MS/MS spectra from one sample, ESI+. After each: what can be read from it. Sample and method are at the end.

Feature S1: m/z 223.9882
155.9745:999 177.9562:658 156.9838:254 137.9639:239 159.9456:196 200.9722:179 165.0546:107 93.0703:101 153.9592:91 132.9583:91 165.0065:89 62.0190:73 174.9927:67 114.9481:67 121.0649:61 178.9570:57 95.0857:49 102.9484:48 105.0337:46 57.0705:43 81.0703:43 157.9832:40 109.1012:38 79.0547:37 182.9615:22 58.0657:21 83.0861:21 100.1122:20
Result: Likely inorganic or metal-containing ion. Elutes at 5.9 min.

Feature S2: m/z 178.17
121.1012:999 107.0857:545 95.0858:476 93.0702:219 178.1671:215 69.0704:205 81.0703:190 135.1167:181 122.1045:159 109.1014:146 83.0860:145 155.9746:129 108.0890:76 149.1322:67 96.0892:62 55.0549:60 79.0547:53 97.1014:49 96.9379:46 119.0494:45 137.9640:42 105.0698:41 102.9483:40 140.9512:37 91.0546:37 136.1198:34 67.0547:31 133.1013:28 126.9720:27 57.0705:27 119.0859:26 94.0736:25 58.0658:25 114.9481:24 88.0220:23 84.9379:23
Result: By mass alone: 109.1014 C8H13+, 107.0857 C8H11+. Elutes at 5.9 min.

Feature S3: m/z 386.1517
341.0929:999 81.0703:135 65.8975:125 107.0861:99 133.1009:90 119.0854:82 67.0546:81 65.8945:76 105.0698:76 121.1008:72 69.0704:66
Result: By mass alone: 119.0854 C9H11+, 107.0861 C8H11+, 105.0698 C8H9+, 81.0703 C6H9+, 69.0704 C5H9+, 67.0546 C5H7+. Elutes at 5.9 min.

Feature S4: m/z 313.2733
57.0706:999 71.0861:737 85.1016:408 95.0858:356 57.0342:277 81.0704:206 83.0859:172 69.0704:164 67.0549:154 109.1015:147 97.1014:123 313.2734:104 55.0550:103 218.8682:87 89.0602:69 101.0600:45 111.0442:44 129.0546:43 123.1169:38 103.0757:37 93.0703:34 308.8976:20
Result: By mass alone: 109.1015 C8H13+, 97.1014 C7H13+, 95.0858 C7H11+, 89.0602 C4H9O2+, 85.1016 C6H13+, 83.0859 C6H11+, 81.0704 C6H9+, 71.0861 C5H11+, 69.0704 C5H9+. Elutes at 6.0 min.

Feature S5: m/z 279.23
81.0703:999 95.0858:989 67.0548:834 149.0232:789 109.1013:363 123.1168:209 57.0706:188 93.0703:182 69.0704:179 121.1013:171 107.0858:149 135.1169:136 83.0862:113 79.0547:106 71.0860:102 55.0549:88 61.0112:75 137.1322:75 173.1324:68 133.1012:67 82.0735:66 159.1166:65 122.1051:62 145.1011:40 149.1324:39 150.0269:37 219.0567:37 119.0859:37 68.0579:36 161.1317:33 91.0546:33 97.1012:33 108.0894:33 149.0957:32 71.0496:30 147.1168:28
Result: By mass alone: 137.1322 C10H17+, 123.1168 C9H15+, 79.0547 C6H7+, 71.0860 C5H11+, 69.0704 C5H9+, 67.0548 C5H7+. Elutes at 5.8 min.

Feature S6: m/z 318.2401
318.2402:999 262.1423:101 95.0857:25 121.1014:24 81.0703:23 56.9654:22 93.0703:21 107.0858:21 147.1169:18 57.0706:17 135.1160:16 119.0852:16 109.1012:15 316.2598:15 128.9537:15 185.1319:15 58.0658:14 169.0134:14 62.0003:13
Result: By mass alone: 109.1012 C8H13+, 107.0858 C8H11+, 95.0857 C7H11+, 93.0703 C7H9+, 81.0703 C6H9+. Elutes at 5.9 min.

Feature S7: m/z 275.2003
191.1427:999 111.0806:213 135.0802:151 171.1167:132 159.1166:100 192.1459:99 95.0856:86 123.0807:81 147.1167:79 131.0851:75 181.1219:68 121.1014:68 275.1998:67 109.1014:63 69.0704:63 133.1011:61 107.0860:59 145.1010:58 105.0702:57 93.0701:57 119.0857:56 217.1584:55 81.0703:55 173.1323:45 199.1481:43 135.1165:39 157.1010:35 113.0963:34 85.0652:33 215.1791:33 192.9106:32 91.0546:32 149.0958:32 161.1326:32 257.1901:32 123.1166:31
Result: By mass alone: 171.1167 C13H15+, 147.1167 C11H15+, 145.1010 C11H13+, 135.0802 C9H11O+, 123.0807 C8H11O+, 119.0857 C9H11+, 111.0806 C7H11O+, 109.1014 C8H13+, 107.0860 C8H11+, 105.0702 C8H9+, 95.0856 C7H11+, 93.0701 C7H9+, 81.0703 C6H9+, 69.0704 C5H9+. Elutes at 5.9 min.

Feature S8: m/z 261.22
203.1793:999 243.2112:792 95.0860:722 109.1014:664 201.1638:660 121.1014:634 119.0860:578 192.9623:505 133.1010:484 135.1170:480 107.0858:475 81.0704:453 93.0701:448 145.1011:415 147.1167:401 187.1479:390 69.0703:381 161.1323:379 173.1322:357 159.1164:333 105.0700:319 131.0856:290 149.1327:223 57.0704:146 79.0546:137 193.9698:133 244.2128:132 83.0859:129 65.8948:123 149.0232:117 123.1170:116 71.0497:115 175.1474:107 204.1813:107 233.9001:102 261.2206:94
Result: By mass alone: 173.1322 C13H17+, 161.1323 C12H17+, 149.1327 C11H17+, 147.1167 C11H15+, 145.1011 C11H13+, 131.0856 C10H11+, 123.1170 C9H15+, 119.0860 C9H11+, 109.1014 C8H13+, 107.0858 C8H11+, 105.0700 C8H9+, 95.0860 C7H11+, 93.0701 C7H9+, 83.0859 C6H11+, 81.0704 C6H9+, 79.0546 C6H7+, 71.0497 C4H7O+, 69.0703 C5H9+, 57.0704 C4H9+. Elutes at 6.0 min.

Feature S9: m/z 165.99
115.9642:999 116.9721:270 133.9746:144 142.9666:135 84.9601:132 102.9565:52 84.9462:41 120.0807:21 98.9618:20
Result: Likely inorganic or metal-containing ion. Elutes at 5.8 min.

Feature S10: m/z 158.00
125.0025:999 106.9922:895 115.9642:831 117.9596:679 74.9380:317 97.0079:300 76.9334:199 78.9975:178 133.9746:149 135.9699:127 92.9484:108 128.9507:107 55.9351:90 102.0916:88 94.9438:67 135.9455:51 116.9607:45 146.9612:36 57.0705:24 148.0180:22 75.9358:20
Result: Likely inorganic or metal-containing ion. This scan alone may not settle the call. Elutes at 5.8 min.

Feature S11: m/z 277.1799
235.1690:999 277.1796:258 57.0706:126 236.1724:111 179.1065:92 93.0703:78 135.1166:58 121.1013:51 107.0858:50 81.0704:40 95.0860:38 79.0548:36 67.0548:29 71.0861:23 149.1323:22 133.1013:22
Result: By mass alone: 93.0703 C7H9+. Elutes at 5.9 min.

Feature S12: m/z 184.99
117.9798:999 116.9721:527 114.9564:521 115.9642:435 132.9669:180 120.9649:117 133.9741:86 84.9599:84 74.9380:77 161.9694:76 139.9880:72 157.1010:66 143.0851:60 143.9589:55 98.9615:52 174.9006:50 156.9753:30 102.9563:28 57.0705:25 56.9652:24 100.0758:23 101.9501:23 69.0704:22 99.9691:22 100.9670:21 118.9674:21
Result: Likely inorganic or metal-containing ion. Elutes at 5.9 min.

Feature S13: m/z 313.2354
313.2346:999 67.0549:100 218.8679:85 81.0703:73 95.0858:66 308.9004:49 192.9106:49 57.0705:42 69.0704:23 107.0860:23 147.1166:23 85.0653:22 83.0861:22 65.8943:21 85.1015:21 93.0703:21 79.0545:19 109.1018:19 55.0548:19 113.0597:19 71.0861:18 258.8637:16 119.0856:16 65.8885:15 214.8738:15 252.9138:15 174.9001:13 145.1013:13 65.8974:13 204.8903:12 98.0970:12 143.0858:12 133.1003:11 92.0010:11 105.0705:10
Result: By mass alone: 113.0597 C6H9O2+, 109.1018 C8H13+, 107.0860 C8H11+, 98.0970 C6H12N+, 95.0858 C7H11+, 93.0703 C7H9+, 85.1015 C6H13+, 85.0653 C5H9O+, 83.0861 C6H11+, 81.0703 C6H9+, 79.0545 C6H7+, 71.0861 C5H11+, 69.0704 C5H9+, 55.0548 C4H7+. Elutes at 5.9 min.

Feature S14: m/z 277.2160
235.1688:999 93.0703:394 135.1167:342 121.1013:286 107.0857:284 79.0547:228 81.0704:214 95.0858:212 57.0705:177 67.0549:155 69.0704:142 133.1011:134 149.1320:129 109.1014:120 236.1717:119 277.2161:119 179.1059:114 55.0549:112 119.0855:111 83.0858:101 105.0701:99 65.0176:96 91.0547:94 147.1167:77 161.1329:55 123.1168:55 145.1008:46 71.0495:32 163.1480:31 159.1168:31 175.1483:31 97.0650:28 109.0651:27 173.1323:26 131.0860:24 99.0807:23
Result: By mass alone: 161.1329 C12H17+, 147.1167 C11H15+, 123.1168 C9H15+, 119.0855 C9H11+, 109.1014 C8H13+, 107.0857 C8H11+, 105.0701 C8H9+, 95.0858 C7H11+, 93.0703 C7H9+, 91.0547 C7H7+, 83.0858 C6H11+, 81.0704 C6H9+, 79.0547 C6H7+, 69.0704 C5H9+. Elutes at 5.9 min.

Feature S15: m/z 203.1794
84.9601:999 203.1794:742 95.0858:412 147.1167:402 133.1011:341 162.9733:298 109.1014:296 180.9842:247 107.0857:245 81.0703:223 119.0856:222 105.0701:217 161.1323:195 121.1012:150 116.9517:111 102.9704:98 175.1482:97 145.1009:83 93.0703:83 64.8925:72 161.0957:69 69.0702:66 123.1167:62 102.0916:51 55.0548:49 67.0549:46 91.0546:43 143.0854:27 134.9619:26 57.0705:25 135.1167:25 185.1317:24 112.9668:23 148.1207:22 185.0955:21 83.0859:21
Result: By mass alone: 161.1323 C12H17+, 147.1167 C11H15+, 145.1009 C11H13+, 123.1167 C9H15+, 119.0856 C9H11+, 109.1014 C8H13+, 107.0857 C8H11+, 105.0701 C8H9+, 95.0858 C7H11+, 93.0703 C7H9+, 81.0703 C6H9+, 69.0702 C5H9+. Elutes at 5.9 min.

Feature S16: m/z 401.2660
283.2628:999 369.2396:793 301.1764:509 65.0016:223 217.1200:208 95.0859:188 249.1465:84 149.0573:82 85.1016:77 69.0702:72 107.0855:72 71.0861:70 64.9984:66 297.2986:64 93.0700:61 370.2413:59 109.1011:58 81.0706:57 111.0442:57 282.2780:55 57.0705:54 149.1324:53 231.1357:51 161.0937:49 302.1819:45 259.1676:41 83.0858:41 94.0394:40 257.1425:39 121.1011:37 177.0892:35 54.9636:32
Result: By mass alone: 149.1324 C11H17+, 111.0442 C6H7O2+, 109.1011 C8H13+, 107.0855 C8H11+, 95.0859 C7H11+, 93.0700 C7H9+, 85.1016 C6H13+, 71.0861 C5H11+, 69.0702 C5H9+. Elutes at 5.9 min.

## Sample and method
Source: Euphorbiaceae
Acquired on: Q-Exactive Plus
Preparation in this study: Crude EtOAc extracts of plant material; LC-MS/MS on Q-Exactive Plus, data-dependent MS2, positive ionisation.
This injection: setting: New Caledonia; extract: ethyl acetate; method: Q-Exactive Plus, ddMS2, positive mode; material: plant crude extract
Project: New Caledonian Euphorbiaceae part2
